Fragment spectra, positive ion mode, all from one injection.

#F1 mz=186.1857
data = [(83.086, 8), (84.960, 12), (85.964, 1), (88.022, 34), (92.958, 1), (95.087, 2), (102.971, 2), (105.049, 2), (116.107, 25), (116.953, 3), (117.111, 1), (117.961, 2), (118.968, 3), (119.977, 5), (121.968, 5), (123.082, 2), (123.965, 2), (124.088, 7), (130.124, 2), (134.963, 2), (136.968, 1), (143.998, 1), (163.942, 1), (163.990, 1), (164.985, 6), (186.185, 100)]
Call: Likely formula C11H23NO ([M+H]+, ion C11H24NO+). It comes off at 4.9 min.

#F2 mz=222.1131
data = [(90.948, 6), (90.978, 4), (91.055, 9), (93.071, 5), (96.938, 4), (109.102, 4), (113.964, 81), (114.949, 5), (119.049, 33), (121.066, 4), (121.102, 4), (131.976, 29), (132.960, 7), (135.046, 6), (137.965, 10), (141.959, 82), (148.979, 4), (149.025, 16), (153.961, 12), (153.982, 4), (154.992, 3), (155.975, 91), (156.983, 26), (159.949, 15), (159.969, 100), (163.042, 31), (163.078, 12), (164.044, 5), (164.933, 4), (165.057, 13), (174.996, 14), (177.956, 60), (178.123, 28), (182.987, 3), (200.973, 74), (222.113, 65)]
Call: Ion formula probably C12H16NO3+. The call may need more than this one scan. Much of the strong signal is not assigned to this ion. It comes off at 4.9 min.

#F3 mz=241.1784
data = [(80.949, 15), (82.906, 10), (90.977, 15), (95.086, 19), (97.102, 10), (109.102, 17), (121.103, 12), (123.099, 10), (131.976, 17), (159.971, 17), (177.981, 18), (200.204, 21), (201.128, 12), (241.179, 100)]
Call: Ion formula probably C12H26NaO3+. This ion alone may not settle the call. It comes off at 5.0 min.

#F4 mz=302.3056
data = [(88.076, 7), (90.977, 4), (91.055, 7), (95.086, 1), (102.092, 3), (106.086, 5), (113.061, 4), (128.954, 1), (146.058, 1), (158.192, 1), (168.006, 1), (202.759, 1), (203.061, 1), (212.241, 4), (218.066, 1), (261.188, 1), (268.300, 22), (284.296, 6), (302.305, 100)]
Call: Ion formula C18H40NO2+; adduct and structure open. This scan alone may not settle the call. It comes off at 5.0 min.

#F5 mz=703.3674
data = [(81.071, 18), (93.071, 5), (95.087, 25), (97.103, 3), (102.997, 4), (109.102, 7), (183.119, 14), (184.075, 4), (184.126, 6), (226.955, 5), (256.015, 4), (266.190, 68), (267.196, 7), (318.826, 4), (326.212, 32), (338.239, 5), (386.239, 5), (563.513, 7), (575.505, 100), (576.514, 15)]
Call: No confident match or formula. It comes off at 5.0 min.

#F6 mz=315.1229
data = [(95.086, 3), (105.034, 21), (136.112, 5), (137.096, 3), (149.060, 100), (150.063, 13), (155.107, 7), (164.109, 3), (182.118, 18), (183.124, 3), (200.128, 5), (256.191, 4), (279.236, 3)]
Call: Likely Diethylene glycol dibenzoate, O=C(OCCOCCOC(=O)c1ccccc1)c1ccccc1 (C18H18O5, [M+H]+). Estimated probability 0.83. It comes off at 5.0 min.
Peak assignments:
  105.034 C7H5O+ benzoyl
  149.060 C9H9O2+ (piece *CCOC(=O)c1ccccc1)
Ranked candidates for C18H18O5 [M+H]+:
  Diethylene glycol dibenzoate, O=C(OCCOCCOC(=O)c1ccccc1)c1ccccc1 0.83
  none of these 0.17

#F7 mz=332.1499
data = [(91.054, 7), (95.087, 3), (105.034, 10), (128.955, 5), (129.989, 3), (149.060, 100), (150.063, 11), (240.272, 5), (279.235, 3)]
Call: [M+NH4]+ of C18H18O5; a weak lead is Diethylene glycol dibenzoate, O=C(OCCOCCOC(=O)c1ccccc1)c1ccccc1 or something close to it. This ion alone may not settle the call. Estimated probability 0.52. It comes off at 5.0 min.
Peak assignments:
  91.054 C7H7+
  105.034 C7H5O+
  149.060 C9H9O2+

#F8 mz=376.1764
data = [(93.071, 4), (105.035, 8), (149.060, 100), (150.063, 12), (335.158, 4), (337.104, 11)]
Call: Likely Triethylene glycol dibenzoate, O=C(OCCOCCOCCOC(=O)c1ccccc1)c1ccccc1 (C20H22O6, [M+NH4]+). Class: Benzene and substituted derivatives. Estimated probability 0.89. It comes off at 5.0 min.
Peak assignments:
  149.060 C9H9O2+ (piece *CCOC(=O)c1ccccc1)
Ranked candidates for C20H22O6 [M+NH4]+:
  Triethylene glycol dibenzoate, O=C(OCCOCCOCCOC(=O)c1ccccc1)c1ccccc1 0.89
  none of these 0.11

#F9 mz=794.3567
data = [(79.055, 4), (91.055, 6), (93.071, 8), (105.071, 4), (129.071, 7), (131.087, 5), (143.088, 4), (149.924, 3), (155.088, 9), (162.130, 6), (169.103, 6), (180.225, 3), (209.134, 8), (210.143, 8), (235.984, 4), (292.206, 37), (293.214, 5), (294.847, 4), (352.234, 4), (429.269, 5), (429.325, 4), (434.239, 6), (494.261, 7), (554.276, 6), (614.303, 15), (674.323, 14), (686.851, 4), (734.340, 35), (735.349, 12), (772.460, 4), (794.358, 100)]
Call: Not annotated. It comes off at 5.0 min.

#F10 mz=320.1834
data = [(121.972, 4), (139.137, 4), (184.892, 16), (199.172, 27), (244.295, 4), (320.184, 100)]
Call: Ion formula probably C16H27NNaO4+. This scan alone may not settle the call. It comes off at 5.0 min.

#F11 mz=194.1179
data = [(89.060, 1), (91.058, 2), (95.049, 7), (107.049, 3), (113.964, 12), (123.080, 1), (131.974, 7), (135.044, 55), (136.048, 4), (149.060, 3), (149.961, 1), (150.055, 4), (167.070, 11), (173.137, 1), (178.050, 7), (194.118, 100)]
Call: Ion formula probably C11H16NO2+. Estimated probability 0.79. It comes off at 5.1 min.
Peak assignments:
  95.049 C6H7O+
  107.049 C7H7O+
  135.044 C8H7O2+
  149.060 C9H9O2+
  150.055 C8H8NO2+
  194.118 C11H16NO2+ precursor

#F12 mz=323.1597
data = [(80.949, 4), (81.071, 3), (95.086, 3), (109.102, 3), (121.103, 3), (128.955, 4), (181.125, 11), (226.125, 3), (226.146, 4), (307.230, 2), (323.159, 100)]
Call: Ion formula probably C16H23N2O5+. The call may need more than this one scan. It comes off at 5.1 min.

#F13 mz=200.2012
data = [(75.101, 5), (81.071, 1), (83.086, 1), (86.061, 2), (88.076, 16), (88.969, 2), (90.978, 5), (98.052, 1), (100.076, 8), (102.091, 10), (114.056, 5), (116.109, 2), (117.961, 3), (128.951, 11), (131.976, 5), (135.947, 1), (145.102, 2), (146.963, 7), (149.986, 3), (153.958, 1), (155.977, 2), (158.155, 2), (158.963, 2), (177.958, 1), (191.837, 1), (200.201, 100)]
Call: Likely formula C12H25NO ([M+H]+, ion C12H26NO+). It comes off at 5.1 min.

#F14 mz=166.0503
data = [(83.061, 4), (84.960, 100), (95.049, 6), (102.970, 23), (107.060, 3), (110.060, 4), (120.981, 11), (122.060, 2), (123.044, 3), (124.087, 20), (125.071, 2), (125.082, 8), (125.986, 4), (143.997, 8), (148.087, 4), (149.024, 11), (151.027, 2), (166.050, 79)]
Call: Ion formula C8H8NO3+; adduct and structure open. This scan alone may not settle the call. Much of the strong signal is not assigned to this ion. It comes off at 5.1 min.

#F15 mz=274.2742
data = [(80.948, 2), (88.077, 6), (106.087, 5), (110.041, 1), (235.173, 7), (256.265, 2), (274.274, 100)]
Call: Ion formula C16H36NO2+; adduct and structure open. This scan alone may not settle the call. Estimated probability 0.97. It comes off at 5.1 min.
Peak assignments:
  88.077 C4H10NO+
  106.087 C4H12NO2+
  256.265 C16H34NO+
  274.274 C16H36NO2+ precursor

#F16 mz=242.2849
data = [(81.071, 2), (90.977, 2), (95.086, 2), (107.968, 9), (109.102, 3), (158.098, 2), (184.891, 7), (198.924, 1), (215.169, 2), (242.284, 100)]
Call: Ion formula probably C16H36N+. This scan alone may not settle the call. It comes off at 5.1 min.

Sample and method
Organism or sample type: Zea mays
Acquired on: Q-Exactive
Preparation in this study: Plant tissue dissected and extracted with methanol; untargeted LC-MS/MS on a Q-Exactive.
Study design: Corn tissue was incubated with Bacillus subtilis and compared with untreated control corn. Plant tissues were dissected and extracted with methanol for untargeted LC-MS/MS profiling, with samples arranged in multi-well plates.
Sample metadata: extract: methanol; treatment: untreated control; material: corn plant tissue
Data set: Corn-Bacillus Interaction V
